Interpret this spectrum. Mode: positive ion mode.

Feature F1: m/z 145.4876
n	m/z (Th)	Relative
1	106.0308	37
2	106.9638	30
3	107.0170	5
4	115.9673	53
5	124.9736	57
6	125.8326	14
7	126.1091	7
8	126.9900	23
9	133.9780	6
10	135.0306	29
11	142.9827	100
Likely inorganic or metal-containing ion. This scan alone may not settle the call. Estimated probability 0.59. Eluted at 4.8 min.

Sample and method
Organism or sample type: Homo sapiens
Acquired on: maXis
Study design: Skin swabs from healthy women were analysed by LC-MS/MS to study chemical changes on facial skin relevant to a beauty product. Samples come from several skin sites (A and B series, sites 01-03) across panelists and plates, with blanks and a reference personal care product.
Method: C18 reverse phase, ESI positive, maXis
Extract: ethanol-water 1:1
Clinical group: healthy
Material: facial skin swab
Project: Shiseido skin samples
Tags: skin, beauty products
Repository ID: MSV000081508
